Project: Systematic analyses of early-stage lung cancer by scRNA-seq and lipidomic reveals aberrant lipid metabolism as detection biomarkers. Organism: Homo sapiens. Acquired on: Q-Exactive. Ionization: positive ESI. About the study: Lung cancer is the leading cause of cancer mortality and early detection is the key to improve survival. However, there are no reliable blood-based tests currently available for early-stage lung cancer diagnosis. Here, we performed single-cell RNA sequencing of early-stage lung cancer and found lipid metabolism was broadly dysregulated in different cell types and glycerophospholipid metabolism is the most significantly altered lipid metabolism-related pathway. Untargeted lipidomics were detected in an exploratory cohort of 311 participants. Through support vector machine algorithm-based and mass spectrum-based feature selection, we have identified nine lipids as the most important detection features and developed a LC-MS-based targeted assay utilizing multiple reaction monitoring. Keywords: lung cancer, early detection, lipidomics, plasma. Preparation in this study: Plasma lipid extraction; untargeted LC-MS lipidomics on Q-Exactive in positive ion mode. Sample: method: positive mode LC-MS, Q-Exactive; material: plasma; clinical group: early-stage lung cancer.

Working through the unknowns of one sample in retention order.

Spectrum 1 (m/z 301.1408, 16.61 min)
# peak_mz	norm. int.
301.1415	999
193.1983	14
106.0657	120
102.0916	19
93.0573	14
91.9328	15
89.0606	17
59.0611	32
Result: Tentative composition C16H22NaO4+. A better scan would help confirm this.

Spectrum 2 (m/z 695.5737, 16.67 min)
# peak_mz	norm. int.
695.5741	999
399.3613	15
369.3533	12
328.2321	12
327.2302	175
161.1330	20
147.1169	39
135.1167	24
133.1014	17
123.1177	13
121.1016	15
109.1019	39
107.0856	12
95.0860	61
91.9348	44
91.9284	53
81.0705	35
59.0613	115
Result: Tentatively the lipid CE 20:4 (C47H76O2, [M+Na]+). Confidence 0.62.
Peak formulas, by exact mass: 81.0705 C6H9+; 95.0860 C7H11+; 107.0856 C8H11+; 109.1019 C8H13+; 121.1016 C9H13+; 123.1177 C9H15+; 133.1014 C10H13+; 135.1167 C10H15+; 147.1169 C11H15+; 161.1330 C12H17+; 327.2302 C20H32NaO2+; 695.5741 C47H76NaO2+ precursor

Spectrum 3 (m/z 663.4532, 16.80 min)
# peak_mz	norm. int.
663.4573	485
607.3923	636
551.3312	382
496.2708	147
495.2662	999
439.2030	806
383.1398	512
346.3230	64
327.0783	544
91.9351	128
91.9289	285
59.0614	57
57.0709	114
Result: Likely Tris(2,4-di-tert-butylphenyl)phosphate, CC(C)(C)c1ccc(OP(=O)(Oc2ccc(C(C)(C)C)cc2C(C)(C)C)Oc2ccc(C(C)(C)C)cc2C(C)(C)C)c(C(C)(C)C)c1 or a close isomer (C42H63O4P, [M+H]+). Class: Organic phosphoric acids and derivatives. Confidence 0.78.
Possible structures for C42H63O4P [M+H]+ (probability): Tris(2,4-di-tert-butylphenyl)phosphate, CC(C)(C)c1ccc(OP(=O)(Oc2ccc(C(C)(C)C)cc2C(C)(C)C)Oc2ccc(C(C)(C)C)cc2C(C)(C)C)c(C(C)(C)C)c1: 30%; tris(3,5-ditert-butylphenyl) phosphate, CC(C)(C)c1cc(OP(=O)(Oc2cc(C(C)(C)C)cc(C(C)(C)C)c2)Oc2cc(C(C)(C)C)cc(C(C)(C)C)c2)cc(C(C)(C)C)c1: 5%; tris[2-(2,4,4-trimethylpentan-2-yl)phenyl] phosphate, CC(C)(C)CC(C)(C)c1ccccc1OP(=O)(Oc1ccccc1C(C)(C)CC(C)(C)C)Oc1ccccc1C(C)(C)CC(C)(C)C: 5%; not listed: 60%
Peak formulas, by exact mass: 57.0709 C4H9+; 327.0783 C18H16O4P+; 383.1398 C22H24O4P+; 439.2030 C26H32O4P+; 495.2662 C30H40O4P+; 551.3312 C34H48O4P+; 607.3923 C38H56O4P+; 663.4573 C42H64O4P+ precursor

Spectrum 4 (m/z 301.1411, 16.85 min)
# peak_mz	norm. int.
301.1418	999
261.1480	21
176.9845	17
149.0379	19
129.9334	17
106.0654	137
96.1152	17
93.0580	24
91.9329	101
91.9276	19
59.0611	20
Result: Fragments with one fitting formula: 106.0654 C7H8N+, 59.0611 C2H7N2+.

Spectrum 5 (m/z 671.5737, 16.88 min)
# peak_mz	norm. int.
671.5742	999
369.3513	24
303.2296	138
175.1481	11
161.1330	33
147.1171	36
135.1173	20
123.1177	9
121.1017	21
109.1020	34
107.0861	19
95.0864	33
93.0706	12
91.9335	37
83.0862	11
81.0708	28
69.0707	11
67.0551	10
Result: Likely the lipid CE 18:2 (C45H76O2, [M+Na]+). Confidence 0.88.
Peak formulas, by exact mass: 67.0551 C5H7+; 69.0707 C5H9+; 81.0708 C6H9+; 83.0862 C6H11+; 93.0706 C7H9+; 95.0864 C7H11+; 107.0861 C8H11+; 109.1020 C8H13+; 121.1017 C9H13+; 123.1177 C9H15+; 135.1173 C10H15+; 147.1171 C11H15+; 161.1330 C12H17+; 175.1481 C13H19+; 303.2296 C18H32NaO2+; 671.5742 C45H76NaO2+ precursor

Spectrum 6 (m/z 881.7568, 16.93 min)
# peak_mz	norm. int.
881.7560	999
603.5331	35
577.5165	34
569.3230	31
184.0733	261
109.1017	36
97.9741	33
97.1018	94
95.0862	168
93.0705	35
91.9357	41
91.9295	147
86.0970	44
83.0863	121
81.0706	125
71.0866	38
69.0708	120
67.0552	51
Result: Fragments with one fitting formula: 109.1017 C8H13+, 97.1018 C7H13+, 95.0862 C7H11+, 93.0705 C7H9+, 86.0970 C5H12N+, 83.0863 C6H11+, 81.0706 C6H9+, 71.0866 C5H11+, 69.0708 C5H9+, 67.0552 C5H7+.

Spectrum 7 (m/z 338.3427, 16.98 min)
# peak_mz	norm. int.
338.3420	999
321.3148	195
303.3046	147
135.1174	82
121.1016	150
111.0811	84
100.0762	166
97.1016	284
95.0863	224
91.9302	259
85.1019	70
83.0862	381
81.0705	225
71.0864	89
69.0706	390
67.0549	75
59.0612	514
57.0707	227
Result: Ion C22H44NO+, likely [M+H]+ of C22H43NO; structure open. Confidence 0.79.
Peak formulas, by exact mass: 57.0707 C4H9+; 67.0549 C5H7+; 69.0706 C5H9+; 71.0864 C5H11+; 81.0705 C6H9+; 83.0862 C6H11+; 85.1019 C6H13+; 95.0863 C7H11+; 97.1016 C7H13+; 100.0762 C5H10NO+; 111.0811 C7H11O+; 121.1016 C9H13+; 135.1174 C10H15+; 303.3046 C22H39+; 321.3148 C22H41O+; 338.3420 C22H44NO+ precursor

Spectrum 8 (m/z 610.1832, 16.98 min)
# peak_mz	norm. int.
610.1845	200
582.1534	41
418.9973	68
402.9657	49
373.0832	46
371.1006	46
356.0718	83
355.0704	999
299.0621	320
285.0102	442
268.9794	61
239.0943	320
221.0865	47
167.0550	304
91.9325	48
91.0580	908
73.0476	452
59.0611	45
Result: Reads as siloxane background ion. Confidence 0.95.
